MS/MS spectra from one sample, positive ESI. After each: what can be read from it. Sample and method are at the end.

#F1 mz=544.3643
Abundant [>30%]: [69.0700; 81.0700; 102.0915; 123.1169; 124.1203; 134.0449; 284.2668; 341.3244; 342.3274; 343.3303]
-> Ion C32H50NO6+, likely [M+H]+ of C32H49NO6; structure open. This scan alone may not settle the call. Estimated probability 0.78. It comes off at 7.4 min.
Peak formulas, by exact mass: 69.0700 C5H9+; 81.0700 C6H9+; 102.0915 C5H12NO+; 134.0449 C4H8NO4+; 342.3274 C25H42+•

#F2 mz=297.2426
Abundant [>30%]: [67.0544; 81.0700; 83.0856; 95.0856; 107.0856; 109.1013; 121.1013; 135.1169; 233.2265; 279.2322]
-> Composition C18H33O3+; not identified further. Estimated probability 1.00. It comes off at 7.3 min.
Peak formulas, by exact mass: 67.0544 C5H7+; 81.0700 C6H9+; 83.0856 C6H11+; 95.0856 C7H11+; 107.0856 C8H11+; 109.1013 C8H13+; 135.1169 C10H15+; 233.2265 C17H29+ (CH2O2 + H2O lost); 279.2322 C18H31O2+ (H2O lost)

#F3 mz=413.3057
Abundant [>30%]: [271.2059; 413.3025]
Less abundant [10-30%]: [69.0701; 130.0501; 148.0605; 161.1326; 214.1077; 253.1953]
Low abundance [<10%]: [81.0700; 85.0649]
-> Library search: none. Formula: undetermined. By mass alone: 161.1326 C12H17+, 148.0605 C5H10NO4+, 130.0501 C5H8NO3+, 85.0649 C5H9O+, 81.0700 C6H9+, 69.0701 C5H9+. It comes off at 7.3 min.

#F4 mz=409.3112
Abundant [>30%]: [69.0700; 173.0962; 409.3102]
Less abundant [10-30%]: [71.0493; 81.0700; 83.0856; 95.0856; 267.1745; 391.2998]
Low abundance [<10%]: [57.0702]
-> Best ion formula, uncertain: C28H41O2+. Estimated probability 0.59. It comes off at 8.0 min.
Peak formulas, by exact mass: 57.0702 C4H9+; 69.0700 C5H9+; 71.0493 C4H7O+; 81.0700 C6H9+; 83.0856 C6H11+; 95.0856 C7H11+; 173.0962 C12H13O+; 267.1745 C19H23O+; 391.2998 C28H39O+ (H2O lost); 409.3102 C28H41O2+ precursor

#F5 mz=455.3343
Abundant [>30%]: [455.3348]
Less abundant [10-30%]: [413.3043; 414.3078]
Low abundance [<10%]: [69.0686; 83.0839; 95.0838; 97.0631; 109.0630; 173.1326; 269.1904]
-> Best ion formula, uncertain: C24H48NaO6+. The call may need more than this one scan. It comes off at 8.2 min.

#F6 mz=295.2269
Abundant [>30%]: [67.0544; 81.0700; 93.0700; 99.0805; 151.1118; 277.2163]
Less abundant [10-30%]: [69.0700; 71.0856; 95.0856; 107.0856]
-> A weak lead: FA 18:3;O, C18H30O3, [M+H]+. Estimated probability 0.55. It comes off at 7.7 min.
Peak formulas, by exact mass: 67.0544 C5H7+; 69.0700 C5H9+; 71.0856 C5H11+; 81.0700 C6H9+; 93.0700 C7H9+; 95.0856 C7H11+; 99.0805 C6H11O+; 107.0856 C8H11+; 151.1118 C10H15O+; 277.2163 C18H29O2+ (H2O lost)

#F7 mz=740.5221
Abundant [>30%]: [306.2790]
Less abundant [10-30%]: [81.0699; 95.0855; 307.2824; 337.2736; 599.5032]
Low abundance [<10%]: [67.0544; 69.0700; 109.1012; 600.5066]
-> Ion C41H75NO8P+, likely [M+H]+ of C41H74NO8P; structure open. Estimated probability 0.99. It comes off at 8.3 min.
Structure candidates for C41H74NO8P [M+H]+, most likely first: LNAPE 18:2/N-18:2, CCCCCC=CCC=CCCCCCCCC(=O)NCCOP(=O)(O)OCC(O)COC(=O)CCCCCCCC=CCC=CCCCCC 30%; not listed 70%
Peak formulas, by exact mass: 67.0544 C5H7+; 69.0700 C5H9+; 81.0699 C6H9+; 95.0855 C7H11+; 109.1012 C8H13+; 306.2790 C20H36NO+; 337.2736 C21H37O3+; 599.5032 C39H67O4+

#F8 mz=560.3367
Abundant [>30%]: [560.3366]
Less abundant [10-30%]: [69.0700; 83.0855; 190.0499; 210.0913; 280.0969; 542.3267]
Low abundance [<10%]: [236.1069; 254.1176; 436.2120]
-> Best ion formula, uncertain: C35H46NO5+. Estimated probability 0.78. It comes off at 8.2 min.
Peak formulas, by exact mass: 69.0700 C5H9+; 83.0855 C6H11+; 190.0499 C10H8NO3+; 210.0913 C14H12NO+; 236.1069 C16H14NO+; 254.1176 C16H16NO2+; 280.0969 C17H14NO3+; 436.2120 C26H30NO5+; 542.3267 C35H44NO4+ (H2O lost); 560.3366 C35H46NO5+ precursor

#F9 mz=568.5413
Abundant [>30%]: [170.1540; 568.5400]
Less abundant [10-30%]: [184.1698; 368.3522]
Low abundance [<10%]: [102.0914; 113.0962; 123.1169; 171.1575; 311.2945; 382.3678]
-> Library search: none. Tentative formulas, best first: C34H70N3O3+ (score 0.83, explains 87%). If right, neutral C34H69N3O3, [M+H]+. Under C34H70N3O3+: peaks explained: 382.3678 C24H48NO2+, 368.3522 C23H46NO2+, 311.2945 C20H39O2+, 184.1698 C11H22NO+, 170.1540 C10H20NO+, 113.0962 C7H13O+, 102.0914 C5H12NO+. It comes off at 8.3 min.

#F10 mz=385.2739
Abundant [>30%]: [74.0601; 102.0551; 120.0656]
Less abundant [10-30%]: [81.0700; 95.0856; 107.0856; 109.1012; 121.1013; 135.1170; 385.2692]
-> Best ion formula, uncertain: C25H37O3+. Some main peaks are unassigned, so the spectrum may be mixed. It comes off at 7.5 min.

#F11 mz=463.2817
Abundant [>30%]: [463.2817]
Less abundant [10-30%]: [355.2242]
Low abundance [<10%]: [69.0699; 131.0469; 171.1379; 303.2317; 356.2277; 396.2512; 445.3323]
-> Ion C28H40NaO4+, likely [M+Na]+ of C28H40O4; structure open. Estimated probability 0.75. It comes off at 8.2 min.
Structure candidates for C28H40O4 [M+Na]+, most likely first: Jiangxienone, CC(C)C(C)C=CC(C)C1CCC2C(=CC(=O)OC3(C)CCC=CC3=O)C(=O)CCC21C 48%; not listed 52%
Peak formulas, by exact mass: 171.1379 C10H19O2+; 303.2317 C20H31O2+; 355.2242 C21H32NaO3+; 463.2817 C28H40NaO4+ precursor

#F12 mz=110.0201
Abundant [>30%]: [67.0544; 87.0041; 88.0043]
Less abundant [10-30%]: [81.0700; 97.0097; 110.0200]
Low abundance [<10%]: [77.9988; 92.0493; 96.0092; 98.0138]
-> Probably not a sample metabolite as such: magnesium adduct ion, MgC2H4N3O+. This scan alone may not settle the call. Estimated probability 0.89. It comes off at 7.6 min.

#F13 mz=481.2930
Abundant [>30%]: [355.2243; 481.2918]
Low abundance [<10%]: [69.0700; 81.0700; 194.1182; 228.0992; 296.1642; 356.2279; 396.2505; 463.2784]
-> Ion C28H42NaO5+, likely [M+Na]+ of C28H42O5; structure open. Estimated probability 0.82. It comes off at 7.5 min.
Structure candidates for C28H42O5 [M+Na]+, most likely first: Chaxine B, CC(C)C(C)C=CC(C)C1CCC2C(=CC(=O)OC3(C)CCC(O)CC3=O)C(=O)CCC21C 30%; CC(C)C(C)C=CC(C)C1CCC2C(=CC(=O)OC3CCC(C)(O)C(=O)C3)C(=O)CCC21C 5%; not listed 65%
Peak formulas, by exact mass: 355.2243 C21H32NaO3+; 481.2918 C28H42NaO5+ precursor

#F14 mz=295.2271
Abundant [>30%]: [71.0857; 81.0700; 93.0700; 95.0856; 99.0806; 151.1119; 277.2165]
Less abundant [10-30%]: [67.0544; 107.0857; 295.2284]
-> A weak lead: FA 18:3;O, C18H30O3, [M+H]+. Estimated probability 0.55. It comes off at 7.3 min.
Peak formulas, by exact mass: 67.0544 C5H7+; 71.0857 C5H11+; 81.0700 C6H9+; 93.0700 C7H9+; 95.0856 C7H11+; 99.0806 C6H11O+; 107.0857 C8H11+; 151.1119 C10H15O+; 277.2165 C18H29O2+ (H2O lost); 295.2284 C18H31O3+ precursor

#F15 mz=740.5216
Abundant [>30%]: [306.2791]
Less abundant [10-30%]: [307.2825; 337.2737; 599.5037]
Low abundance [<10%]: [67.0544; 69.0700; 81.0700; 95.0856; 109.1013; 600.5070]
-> Ion C41H75NO8P+, likely [M+H]+ of C41H74NO8P; structure open. Estimated probability 0.98. It comes off at 8.4 min.
Structure candidates for C41H74NO8P [M+H]+, most likely first: LNAPE 18:2/N-18:2, CCCCCC=CCC=CCCCCCCCC(=O)NCCOP(=O)(O)OCC(O)COC(=O)CCCCCCCC=CCC=CCCCCC 30%; not listed 70%
Peak formulas, by exact mass: 67.0544 C5H7+; 81.0700 C6H9+; 95.0856 C7H11+; 306.2791 C20H36NO+; 337.2737 C21H37O3+; 599.5037 C39H67O4+

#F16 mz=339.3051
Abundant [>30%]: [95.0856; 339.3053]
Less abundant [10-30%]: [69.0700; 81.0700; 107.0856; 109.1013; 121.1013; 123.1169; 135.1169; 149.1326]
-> Best ion formula, uncertain: C25H39+. Estimated probability 0.58. It comes off at 7.8 min.
Structure candidates for C25H42O2 [M+H-2H2O]+, most likely first: CC(=CCCC(C)C1CCC2(C)CC3(O)C(C)CCC3C(C)=CCC12)CO 11%; CC(=CCCC(C)C1(O)CCC(C)=CCC=C(C)CCC=C(C)CC1)CO 4%; not listed 85%
Peak formulas, by exact mass: 69.0700 C5H9+; 81.0700 C6H9+; 95.0856 C7H11+; 107.0856 C8H11+; 109.1013 C8H13+; 135.1169 C10H15+; 149.1326 C11H17+; 339.3053 C25H39+ precursor

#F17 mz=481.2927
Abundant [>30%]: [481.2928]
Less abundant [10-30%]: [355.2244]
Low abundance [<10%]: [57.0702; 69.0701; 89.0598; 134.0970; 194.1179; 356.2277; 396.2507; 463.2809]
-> Ion C28H42NaO5+, likely [M+Na]+ of C28H42O5; structure open. Estimated probability 0.83. It comes off at 7.7 min.
Structure candidates for C28H42O5 [M+Na]+, most likely first: Chaxine B, CC(C)C(C)C=CC(C)C1CCC2C(=CC(=O)OC3(C)CCC(O)CC3=O)C(=O)CCC21C 30%; CC(C)C(C)C=CC(C)C1CCC2C(=CC(=O)OC3CCC(C)(O)C(=O)C3)C(=O)CCC21C 5%; not listed 65%
Peak formulas, by exact mass: 355.2244 C21H32NaO3+; 481.2928 C28H42NaO5+ precursor

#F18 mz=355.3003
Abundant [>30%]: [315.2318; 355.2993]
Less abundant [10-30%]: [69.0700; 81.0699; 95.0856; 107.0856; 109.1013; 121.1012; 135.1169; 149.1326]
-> Composition C25H39O+; not identified further. This scan alone may not settle the call. Estimated probability 0.92. It comes off at 8.0 min.
Peak formulas, by exact mass: 69.0700 C5H9+; 81.0699 C6H9+; 95.0856 C7H11+; 107.0856 C8H11+; 109.1013 C8H13+; 135.1169 C10H15+; 149.1326 C11H17+; 355.2993 C25H39O+ precursor

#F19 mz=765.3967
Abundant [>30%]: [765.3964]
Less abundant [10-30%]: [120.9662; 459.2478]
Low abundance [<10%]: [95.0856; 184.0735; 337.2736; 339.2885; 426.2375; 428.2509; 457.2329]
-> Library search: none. Formula: undetermined. By mass alone: 95.0856 C7H11+. It comes off at 7.9 min.

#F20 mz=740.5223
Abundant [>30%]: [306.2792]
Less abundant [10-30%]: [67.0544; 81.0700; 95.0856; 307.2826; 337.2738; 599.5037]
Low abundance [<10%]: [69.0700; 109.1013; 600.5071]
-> Ion C41H75NO8P+, likely [M+H]+ of C41H74NO8P; structure open. Class: Glycerophospholipids. Estimated probability 0.99. It comes off at 7.9 min.
Structure candidates for C41H74NO8P [M+H]+, most likely first: LNAPE 18:2/N-18:2, CCCCCC=CCC=CCCCCCCCC(=O)NCCOP(=O)(O)OCC(O)COC(=O)CCCCCCCC=CCC=CCCCCC 30%; not listed 70%
Peak formulas, by exact mass: 67.0544 C5H7+; 69.0700 C5H9+; 81.0700 C6H9+; 95.0856 C7H11+; 109.1013 C8H13+; 306.2792 C20H36NO+; 337.2738 C21H37O3+; 599.5037 C39H67O4+

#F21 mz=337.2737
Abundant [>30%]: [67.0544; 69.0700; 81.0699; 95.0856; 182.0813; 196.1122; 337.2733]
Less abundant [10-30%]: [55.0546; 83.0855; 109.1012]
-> A weak lead: MG 18:2, C21H38O4, [M+H-H2O]+. Estimated probability 0.69. It comes off at 8.5 min.
Peak formulas, by exact mass: 55.0546 C4H7+; 67.0544 C5H7+; 69.0700 C5H9+; 81.0699 C6H9+; 83.0855 C6H11+; 95.0856 C7H11+; 109.1012 C8H13+; 337.2733 C21H37O3+ precursor

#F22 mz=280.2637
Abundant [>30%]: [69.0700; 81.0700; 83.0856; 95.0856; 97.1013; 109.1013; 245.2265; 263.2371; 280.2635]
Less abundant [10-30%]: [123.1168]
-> A weak lead: FA 18:2 amide, C18H33NO, [M+H]+. Estimated probability 0.66. It comes off at 7.6 min.
Peak formulas, by exact mass: 69.0700 C5H9+; 81.0700 C6H9+; 83.0856 C6H11+; 95.0856 C7H11+; 97.1013 C7H13+; 109.1013 C8H13+; 245.2265 C18H29+ (H2O + NH3 lost); 263.2371 C18H31O+ (NH3 lost); 280.2635 C18H34NO+ precursor

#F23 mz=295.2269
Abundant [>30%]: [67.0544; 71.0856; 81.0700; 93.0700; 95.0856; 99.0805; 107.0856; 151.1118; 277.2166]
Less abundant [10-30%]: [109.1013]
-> A weak lead: FA 18:3;O, C18H30O3, [M+H]+. Estimated probability 0.55. It comes off at 8.3 min.
Peak formulas, by exact mass: 67.0544 C5H7+; 71.0856 C5H11+; 81.0700 C6H9+; 93.0700 C7H9+; 95.0856 C7H11+; 99.0805 C6H11O+; 107.0856 C8H11+; 109.1013 C8H13+; 151.1118 C10H15O+; 277.2166 C18H29O2+ (H2O lost)

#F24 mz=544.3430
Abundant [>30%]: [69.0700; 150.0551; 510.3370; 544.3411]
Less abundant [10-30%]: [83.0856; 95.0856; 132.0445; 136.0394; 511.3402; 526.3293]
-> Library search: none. Tentative formulas, best first: C35H46NO4+ (score 0.87, explains 81%). Under C35H46NO4+: assigned ions: 150.0551 C8H8NO2+, 136.0394 C7H6NO2+, 132.0445 C8H6NO+, 95.0856 C7H11+, 83.0856 C6H11+, 69.0700 C5H9+. It comes off at 8.3 min.

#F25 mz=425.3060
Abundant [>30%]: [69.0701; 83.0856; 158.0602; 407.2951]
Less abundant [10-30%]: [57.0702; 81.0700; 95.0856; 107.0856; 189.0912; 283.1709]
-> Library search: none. Formula: undetermined. Precursor loses H2O to 407.2951. By mass alone: 107.0856 C8H11+, 95.0856 C7H11+, 83.0856 C6H11+, 81.0700 C6H9+, 69.0701 C5H9+, 57.0702 C4H9+. It comes off at 8.3 min.

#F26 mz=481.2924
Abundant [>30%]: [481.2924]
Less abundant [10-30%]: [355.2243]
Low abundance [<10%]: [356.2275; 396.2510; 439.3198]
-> Ion C28H42NaO5+, likely [M+Na]+ of C28H42O5; structure open. Class: Prenol lipids. Estimated probability 0.84. It comes off at 8.1 min.
Structure candidates for C28H42O5 [M+Na]+, most likely first: Chaxine B, CC(C)C(C)C=CC(C)C1CCC2C(=CC(=O)OC3(C)CCC(O)CC3=O)C(=O)CCC21C 30%; CC(C)C(C)C=CC(C)C1CCC2C(=CC(=O)OC3CCC(C)(O)C(=O)C3)C(=O)CCC21C 5%; not listed 65%
Peak formulas, by exact mass: 355.2243 C21H32NaO3+; 481.2924 C28H42NaO5+ precursor

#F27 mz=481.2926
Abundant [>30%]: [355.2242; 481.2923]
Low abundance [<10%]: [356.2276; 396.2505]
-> Ion C28H42NaO5+, likely [M+Na]+ of C28H42O5; structure open. Class: Prenol lipids. Estimated probability 0.84. It comes off at 7.9 min.
Structure candidates for C28H42O5 [M+Na]+, most likely first: Chaxine B, CC(C)C(C)C=CC(C)C1CCC2C(=CC(=O)OC3(C)CCC(O)CC3=O)C(=O)CCC21C 30%; CC(C)C(C)C=CC(C)C1CCC2C(=CC(=O)OC3CCC(C)(O)C(=O)C3)C(=O)CCC21C 5%; not listed 65%
Peak formulas, by exact mass: 355.2242 C21H32NaO3+; 481.2923 C28H42NaO5+ precursor

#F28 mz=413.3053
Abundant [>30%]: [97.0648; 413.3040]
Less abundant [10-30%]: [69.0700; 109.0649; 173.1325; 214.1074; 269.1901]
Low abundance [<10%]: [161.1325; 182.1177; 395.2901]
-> Best ion formula, uncertain: C27H41O3+. Estimated probability 0.57. It comes off at 8.3 min.
Structure candidates for C27H40O3 [M+H]+, most likely first: spirost-4-en-3-one, CC1CCC2(OC1)OC1CC3C4CCC5=CC(=O)CCC5(C)C4CCC3(C)C1C2C 44%; not listed 56%
Peak formulas, by exact mass: 69.0700 C5H9+; 97.0648 C6H9O+; 109.0649 C7H9O+; 161.1325 C12H17+; 173.1325 C13H17+; 269.1901 C19H25O+; 413.3040 C27H41O3+ precursor

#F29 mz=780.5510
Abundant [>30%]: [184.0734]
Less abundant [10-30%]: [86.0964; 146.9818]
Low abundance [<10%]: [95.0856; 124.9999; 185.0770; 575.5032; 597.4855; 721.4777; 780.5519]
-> Best ion formula, uncertain: C42H80NNaO8P+. Class: Glycerophospholipids. Estimated probability 0.62. It comes off at 8.2 min.
Peak formulas, by exact mass: 86.0964 C5H12N+; 146.9818 C2H5NaO4P+; 721.4777 C39H71NaO8P+ (C3H9N lost); 780.5519 C42H80NNaO8P+ precursor

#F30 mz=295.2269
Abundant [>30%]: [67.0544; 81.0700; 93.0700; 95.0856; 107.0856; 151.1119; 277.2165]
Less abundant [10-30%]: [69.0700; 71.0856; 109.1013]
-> A weak lead: FA 18:3;O, C18H30O3, [M+H]+. Estimated probability 0.55. It comes off at 8.4 min.
Peak formulas, by exact mass: 67.0544 C5H7+; 69.0700 C5H9+; 71.0856 C5H11+; 81.0700 C6H9+; 93.0700 C7H9+; 95.0856 C7H11+; 107.0856 C8H11+; 109.1013 C8H13+; 151.1119 C10H15O+; 277.2165 C18H29O2+ (H2O lost)

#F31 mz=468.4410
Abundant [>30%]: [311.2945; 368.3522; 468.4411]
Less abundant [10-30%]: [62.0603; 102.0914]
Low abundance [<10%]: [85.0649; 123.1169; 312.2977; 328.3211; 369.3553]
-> Likely CCCCCCCCCCCCCCCCCC(=O)OCCN1C(C)(C)CC(O)CC1(C)C or a close isomer (C29H57NO3, [M+H]+). Estimated probability 0.71. It comes off at 8.0 min.
Structure candidates for C29H57NO3 [M+H]+, most likely first: CCCCCCCCCCCCCCCCCC(=O)OCCN1C(C)(C)CC(O)CC1(C)C 71%; not listed 29%
Peak formulas, by exact mass: 62.0603 C2H8NO+; 85.0649 C5H9O+; 102.0914 C5H12NO+; 311.2945 C20H39O2+; 328.3211 C20H42NO2+; 368.3522 C23H46NO2+; 468.4411 C29H58NO3+ precursor

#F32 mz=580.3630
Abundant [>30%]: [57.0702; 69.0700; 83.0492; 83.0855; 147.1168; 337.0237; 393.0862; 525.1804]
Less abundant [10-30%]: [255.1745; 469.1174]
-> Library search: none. Formula: undetermined. By mass alone: 147.1168 C11H15+, 83.0855 C6H11+, 83.0492 C5H7O+, 69.0700 C5H9+, 57.0702 C4H9+. It comes off at 8.2 min.

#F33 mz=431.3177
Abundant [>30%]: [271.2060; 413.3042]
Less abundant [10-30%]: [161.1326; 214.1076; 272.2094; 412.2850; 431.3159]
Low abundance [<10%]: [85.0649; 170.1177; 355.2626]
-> Best ion formula, uncertain: C27H43O4+. This scan alone may not settle the call. Estimated probability 0.59. It comes off at 7.4 min.
Peak formulas, by exact mass: 85.0649 C5H9O+; 161.1326 C12H17+; 271.2060 C19H27O+; 355.2626 C24H35O2+ (C3H8O2 lost); 413.3042 C27H41O3+ (H2O lost); 431.3159 C27H43O4+ precursor

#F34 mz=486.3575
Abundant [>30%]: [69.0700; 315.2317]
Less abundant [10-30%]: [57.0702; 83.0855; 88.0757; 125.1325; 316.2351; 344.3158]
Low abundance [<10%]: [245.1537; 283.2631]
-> Best ion formula, uncertain: C30H48NO4+. Estimated probability 0.81. It comes off at 8.2 min.
Peak formulas, by exact mass: 57.0702 C4H9+; 69.0700 C5H9+; 83.0855 C6H11+; 125.1325 C9H17+; 245.1537 C16H21O2+; 283.2631 C18H35O2+; 315.2317 C21H31O2+; 344.3158 C20H42NO3+

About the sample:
Organism: Alternaria
MS platform: Q Exactive
Sample: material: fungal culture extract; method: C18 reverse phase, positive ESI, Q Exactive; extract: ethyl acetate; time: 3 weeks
Title: Chemical and Genetic Fungal Diversity
